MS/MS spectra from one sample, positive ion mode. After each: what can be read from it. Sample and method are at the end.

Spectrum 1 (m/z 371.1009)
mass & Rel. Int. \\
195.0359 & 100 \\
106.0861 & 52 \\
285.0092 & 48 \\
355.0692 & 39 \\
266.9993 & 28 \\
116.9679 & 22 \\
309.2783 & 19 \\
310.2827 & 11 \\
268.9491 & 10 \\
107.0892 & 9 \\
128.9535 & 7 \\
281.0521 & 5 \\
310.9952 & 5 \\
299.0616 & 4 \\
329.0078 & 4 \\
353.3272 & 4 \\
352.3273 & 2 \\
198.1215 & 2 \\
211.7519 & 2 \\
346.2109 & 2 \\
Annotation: Likely siloxane background ion. Retention 22.2 min.

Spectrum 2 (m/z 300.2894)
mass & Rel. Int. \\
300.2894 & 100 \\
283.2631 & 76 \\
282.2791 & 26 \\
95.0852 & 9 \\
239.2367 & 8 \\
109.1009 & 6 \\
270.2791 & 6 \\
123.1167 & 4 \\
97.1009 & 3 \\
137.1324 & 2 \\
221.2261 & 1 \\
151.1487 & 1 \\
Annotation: Likely Palmitoylethanolamide, CCCCCCCCCCCCCCCC(=O)NCCO or a close isomer (C18H37NO2, [M+H]+). Likely class: Organonitrogen compounds. Retention 22.3 min.
Assigned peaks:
  95.0852 = C7H11+
  109.1009 = C8H13+
  123.1167 = C9H15+
  239.2367 = C16H31O+ loss of C2H7NO
  270.2791 = C17H36NO+ loss of CH2O
  282.2791 = C18H36NO+ loss of H2O
  283.2631 = C18H35O2+ loss of NH3
  300.2894 = C18H38NO2+ precursor
Ranked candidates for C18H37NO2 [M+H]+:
  Palmitoylethanolamide, CCCCCCCCCCCCCCCC(=O)NCCO: 0.74
  2-aminoethyl hexadecanoate, CCCCCCCCCCCCCCCC(=O)OCCN: 0.04
  not listed: 0.22

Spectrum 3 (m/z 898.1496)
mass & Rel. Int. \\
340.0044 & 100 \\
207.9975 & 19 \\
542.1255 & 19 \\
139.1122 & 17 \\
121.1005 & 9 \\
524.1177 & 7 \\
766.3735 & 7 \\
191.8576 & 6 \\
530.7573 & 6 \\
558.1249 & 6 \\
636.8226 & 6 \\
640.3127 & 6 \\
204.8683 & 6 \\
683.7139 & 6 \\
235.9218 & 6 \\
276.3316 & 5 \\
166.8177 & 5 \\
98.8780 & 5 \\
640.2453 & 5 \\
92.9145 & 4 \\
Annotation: By mass alone: 139.1122 C9H15O+, 121.1005 C9H13+. No confident formula. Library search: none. Retention 22.5 min.

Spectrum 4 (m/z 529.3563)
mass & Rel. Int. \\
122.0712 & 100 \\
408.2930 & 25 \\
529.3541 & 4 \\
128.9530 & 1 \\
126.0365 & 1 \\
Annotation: Likely formula C30H49N4O2S ([M]+, ion C30H49N4O2S+). Likely class: Diazines. Retention 23.0 min.
Assigned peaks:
  122.0712 = C6H8N3+
  408.2930 = C24H42NO2S+
  529.3541 = C30H49N4O2S+ precursor
Ranked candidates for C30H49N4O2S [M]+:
  CCCCCCCCC=CCCCCCCCC(=O)OCCc1sc[n+](Cc2cnc(C)nc2N)c1C (in silico): 0.14
  not listed: 0.86

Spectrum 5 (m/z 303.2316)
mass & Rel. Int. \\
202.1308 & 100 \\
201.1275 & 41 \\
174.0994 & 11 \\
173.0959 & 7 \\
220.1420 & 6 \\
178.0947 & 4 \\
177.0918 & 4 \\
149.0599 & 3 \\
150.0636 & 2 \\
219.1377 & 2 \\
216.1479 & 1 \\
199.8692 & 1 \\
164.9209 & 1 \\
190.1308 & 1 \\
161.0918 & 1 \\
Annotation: Ion formula probably C20H31O2+. Some main peaks are unassigned, so the spectrum may be mixed. Retention 23.1 min.

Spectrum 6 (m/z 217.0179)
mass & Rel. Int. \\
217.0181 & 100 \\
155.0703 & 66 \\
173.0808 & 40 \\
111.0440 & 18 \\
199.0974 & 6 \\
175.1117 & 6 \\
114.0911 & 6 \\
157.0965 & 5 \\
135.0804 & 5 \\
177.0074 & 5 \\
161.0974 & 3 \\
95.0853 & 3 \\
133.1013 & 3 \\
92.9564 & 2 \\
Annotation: By mass alone: 111.0440 C6H7O2+. No confident formula. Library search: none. Retention 23.1 min.

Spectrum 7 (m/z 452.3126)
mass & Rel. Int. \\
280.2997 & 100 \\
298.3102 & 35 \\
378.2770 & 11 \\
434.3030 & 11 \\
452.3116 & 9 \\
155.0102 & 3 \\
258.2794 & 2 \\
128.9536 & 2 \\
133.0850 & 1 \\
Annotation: A weak lead: LPE O-17:1, C22H46NO6P, [M+H]+. Retention 23.2 min.
Assigned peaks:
  280.2997 = C19H38N+
  298.3102 = C19H40NO+
  378.2770 = C19H41NO4P+ loss of C3H6O2
  434.3030 = C22H45NO5P+ loss of H2O
  452.3116 = C22H47NO6P+ precursor

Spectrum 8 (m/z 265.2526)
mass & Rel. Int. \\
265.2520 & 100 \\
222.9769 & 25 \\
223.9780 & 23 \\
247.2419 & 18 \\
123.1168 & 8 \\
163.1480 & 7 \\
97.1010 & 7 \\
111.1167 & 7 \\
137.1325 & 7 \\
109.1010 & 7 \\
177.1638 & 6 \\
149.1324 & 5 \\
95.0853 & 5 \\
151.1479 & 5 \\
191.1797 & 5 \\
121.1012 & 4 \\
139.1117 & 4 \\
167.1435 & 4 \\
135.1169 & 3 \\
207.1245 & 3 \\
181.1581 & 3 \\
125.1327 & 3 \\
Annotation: The ion is C18H33O+. Likely class: Fatty Acyls. Retention 23.3 min.
Assigned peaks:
  95.0853 = C7H11+
  97.1010 = C7H13+
  109.1010 = C8H13+
  111.1167 = C8H15+
  121.1012 = C9H13+
  123.1168 = C9H15+
  125.1327 = C9H17+
  135.1169 = C10H15+
  137.1325 = C10H17+
  139.1117 = C9H15O+
  149.1324 = C11H17+
  151.1479 = C11H19+
  163.1480 = C12H19+
  167.1435 = C11H19O+ loss of C7H14
  177.1638 = C13H21+ loss of C5H12O
  181.1581 = C12H21O+ loss of C6H12
  191.1797 = C14H23+ loss of C4H10O
  247.2419 = C18H31+ loss of H2O
  265.2520 = C18H33O+ precursor

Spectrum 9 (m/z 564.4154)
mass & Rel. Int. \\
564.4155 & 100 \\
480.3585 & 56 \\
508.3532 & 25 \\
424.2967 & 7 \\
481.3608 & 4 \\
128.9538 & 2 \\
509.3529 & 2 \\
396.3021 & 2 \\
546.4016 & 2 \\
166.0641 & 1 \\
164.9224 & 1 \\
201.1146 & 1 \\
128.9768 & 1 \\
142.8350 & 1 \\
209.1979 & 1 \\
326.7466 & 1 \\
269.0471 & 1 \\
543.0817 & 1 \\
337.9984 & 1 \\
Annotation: Ion formula probably C35H54N3O3+. Retention 23.5 min.
Assigned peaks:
  480.3585 = C30H46N3O2+ loss of C5H8O
  508.3532 = C31H46N3O3+ loss of C4H8
  564.4155 = C35H54N3O3+ precursor

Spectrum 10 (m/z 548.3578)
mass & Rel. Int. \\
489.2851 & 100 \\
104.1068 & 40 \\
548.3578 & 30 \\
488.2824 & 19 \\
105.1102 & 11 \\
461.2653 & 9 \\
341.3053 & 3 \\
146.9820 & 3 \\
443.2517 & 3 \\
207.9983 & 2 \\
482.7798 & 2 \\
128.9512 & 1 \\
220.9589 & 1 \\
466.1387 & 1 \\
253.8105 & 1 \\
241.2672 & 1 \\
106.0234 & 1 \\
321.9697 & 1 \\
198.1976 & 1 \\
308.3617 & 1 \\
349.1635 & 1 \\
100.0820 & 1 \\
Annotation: Ion formula probably C26H54NNaO7P+. The selected precursor is its M+2 isotope peak. Retention 23.7 min.

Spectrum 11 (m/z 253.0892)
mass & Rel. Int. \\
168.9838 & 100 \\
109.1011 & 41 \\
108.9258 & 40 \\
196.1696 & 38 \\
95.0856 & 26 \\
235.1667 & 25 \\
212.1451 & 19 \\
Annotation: By mass alone: 109.1011 C8H13+, 95.0856 C7H11+. No confident formula. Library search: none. Retention 23.8 min.

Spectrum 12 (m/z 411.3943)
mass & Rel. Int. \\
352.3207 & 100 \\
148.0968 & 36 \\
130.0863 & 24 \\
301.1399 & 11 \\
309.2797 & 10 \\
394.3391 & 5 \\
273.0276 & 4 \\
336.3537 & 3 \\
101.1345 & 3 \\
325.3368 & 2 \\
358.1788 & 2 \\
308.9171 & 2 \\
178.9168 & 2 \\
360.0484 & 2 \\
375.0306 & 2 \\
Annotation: Ion formula probably C25H51N2O2+. This ion alone may not settle the call. Retention 23.9 min.
Assigned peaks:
  130.0863 = C6H12NO2+
  309.2797 = C20H37O2+
  352.3207 = C22H42NO2+ loss of C3H9N

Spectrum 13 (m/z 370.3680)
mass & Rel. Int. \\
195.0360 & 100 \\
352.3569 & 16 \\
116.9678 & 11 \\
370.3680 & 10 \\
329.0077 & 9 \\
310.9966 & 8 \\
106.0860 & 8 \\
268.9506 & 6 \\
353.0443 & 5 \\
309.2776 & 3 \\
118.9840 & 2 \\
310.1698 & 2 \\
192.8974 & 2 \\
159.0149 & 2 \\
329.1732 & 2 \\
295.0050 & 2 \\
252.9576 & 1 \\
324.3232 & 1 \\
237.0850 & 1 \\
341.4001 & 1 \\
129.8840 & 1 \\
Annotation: The ion is C23H48NO2+. A better scan would help confirm this. Some main peaks are unassigned, so the spectrum may be mixed. Retention 24.0 min.

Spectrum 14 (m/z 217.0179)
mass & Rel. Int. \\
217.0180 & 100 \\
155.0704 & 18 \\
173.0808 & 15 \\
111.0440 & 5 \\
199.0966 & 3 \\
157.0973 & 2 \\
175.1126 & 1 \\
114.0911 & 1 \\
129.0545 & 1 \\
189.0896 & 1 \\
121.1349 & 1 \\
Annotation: By mass alone: 129.0545 C6H9O3+, 111.0440 C6H7O2+. No confident formula. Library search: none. Retention 24.2 min.

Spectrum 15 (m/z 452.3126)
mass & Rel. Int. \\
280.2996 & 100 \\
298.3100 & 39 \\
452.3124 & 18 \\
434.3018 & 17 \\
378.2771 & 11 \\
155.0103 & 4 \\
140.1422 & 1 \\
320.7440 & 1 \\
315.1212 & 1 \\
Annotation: A weak lead: LPE O-17:1, C22H46NO6P, [M+H]+. Retention 24.2 min.
Assigned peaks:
  155.0103 = C3H8O5P+
  280.2996 = C19H38N+
  298.3100 = C19H40NO+
  378.2771 = C19H41NO4P+ loss of C3H6O2
  434.3018 = C22H45NO5P+ loss of H2O
  452.3124 = C22H47NO6P+ precursor

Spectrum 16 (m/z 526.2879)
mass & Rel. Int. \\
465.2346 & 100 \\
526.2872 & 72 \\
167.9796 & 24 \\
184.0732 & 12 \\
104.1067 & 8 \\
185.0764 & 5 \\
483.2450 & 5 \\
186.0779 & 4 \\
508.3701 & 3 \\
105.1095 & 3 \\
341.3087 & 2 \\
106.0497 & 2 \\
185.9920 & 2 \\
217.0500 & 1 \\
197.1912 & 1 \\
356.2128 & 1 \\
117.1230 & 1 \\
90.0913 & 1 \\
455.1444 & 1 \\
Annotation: By mass alone: 104.1067 C5H14NO+. Candidate ion formulas, none certain: C27H41N3NaO6+ 0.09. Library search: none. Retention 24.5 min.

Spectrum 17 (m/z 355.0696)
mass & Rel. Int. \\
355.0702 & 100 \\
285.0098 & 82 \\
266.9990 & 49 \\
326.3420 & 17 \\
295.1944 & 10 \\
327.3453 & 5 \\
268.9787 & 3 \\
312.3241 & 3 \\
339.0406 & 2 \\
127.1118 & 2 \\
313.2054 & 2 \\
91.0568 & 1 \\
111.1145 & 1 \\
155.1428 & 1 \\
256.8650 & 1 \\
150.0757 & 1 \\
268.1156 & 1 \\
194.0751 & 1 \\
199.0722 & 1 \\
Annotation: Likely siloxane background ion. Retention 24.6 min.

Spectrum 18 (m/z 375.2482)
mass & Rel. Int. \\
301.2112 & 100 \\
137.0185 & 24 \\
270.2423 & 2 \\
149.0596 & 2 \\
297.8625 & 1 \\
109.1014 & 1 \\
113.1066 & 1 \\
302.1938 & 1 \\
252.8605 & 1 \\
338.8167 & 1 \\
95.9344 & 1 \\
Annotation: Candidate ion formulas, none certain: C18H35N2O6+ 0.78. The first would be C18H34N2O6 as [M+H]+. If C18H35N2O6+: main product ions: 301.2112 C15H29N2O4+, 137.0185 C2H5N2O5+. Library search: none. Retention 25.0 min.

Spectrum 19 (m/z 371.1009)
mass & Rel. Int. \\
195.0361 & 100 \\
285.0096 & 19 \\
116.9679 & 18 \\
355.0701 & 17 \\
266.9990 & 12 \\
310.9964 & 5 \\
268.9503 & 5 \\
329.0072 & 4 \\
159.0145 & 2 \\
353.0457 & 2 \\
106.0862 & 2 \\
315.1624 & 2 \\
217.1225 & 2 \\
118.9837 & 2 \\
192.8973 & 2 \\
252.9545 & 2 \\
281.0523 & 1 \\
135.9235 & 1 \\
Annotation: Likely siloxane background ion. A better scan would help confirm this. Retention 25.0 min.

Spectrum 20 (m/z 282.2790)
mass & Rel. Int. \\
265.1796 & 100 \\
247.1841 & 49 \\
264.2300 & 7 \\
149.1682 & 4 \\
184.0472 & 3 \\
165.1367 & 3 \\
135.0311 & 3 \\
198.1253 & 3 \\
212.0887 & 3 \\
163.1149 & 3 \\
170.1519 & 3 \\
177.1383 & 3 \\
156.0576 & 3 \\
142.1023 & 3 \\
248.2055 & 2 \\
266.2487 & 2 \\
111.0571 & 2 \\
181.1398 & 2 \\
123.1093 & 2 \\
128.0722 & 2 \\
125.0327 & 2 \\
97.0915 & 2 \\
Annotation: The ion is C18H36NO+. A better scan would help confirm this. Some main peaks are unassigned, so the spectrum may be mixed. Retention 25.2 min.

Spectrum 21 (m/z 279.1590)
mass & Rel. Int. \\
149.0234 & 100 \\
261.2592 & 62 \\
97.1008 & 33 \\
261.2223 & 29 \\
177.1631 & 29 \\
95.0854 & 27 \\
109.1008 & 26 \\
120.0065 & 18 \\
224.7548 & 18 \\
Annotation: Likely formula C16H22O4 ([M+H]+, ion C16H23O4+). Likely class: Benzene and substituted derivatives. Retention 25.5 min.
Assigned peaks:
  95.0854 = C7H11+
  97.1008 = C7H13+
  109.1008 = C8H13+
  149.0234 = C8H5O3+
  177.1631 = C13H21+
Ranked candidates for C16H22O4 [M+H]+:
  Octyl hydrogen phthalate, CCCCCCCCOC(=O)c1ccccc1C(=O)O: 0.18
  Diisobutyl phthalate, CC(C)COC(=O)c1ccccc1C(=O)OCC(C)C: 0.03
  not listed: 0.79

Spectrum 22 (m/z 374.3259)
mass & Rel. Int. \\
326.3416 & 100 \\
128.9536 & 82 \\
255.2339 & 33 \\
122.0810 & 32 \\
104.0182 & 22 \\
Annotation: Ion formula probably C21H44NO4+. Retention 25.5 min.

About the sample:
Source: Homo sapiens
MS platform: LTQ Orbitrap Velos
Time: 0 hours
Method: lipidomics, positive mode
Treatment: MERS-CoV expressing RFP infection
Material: Calu-3 2B4 cells
Title: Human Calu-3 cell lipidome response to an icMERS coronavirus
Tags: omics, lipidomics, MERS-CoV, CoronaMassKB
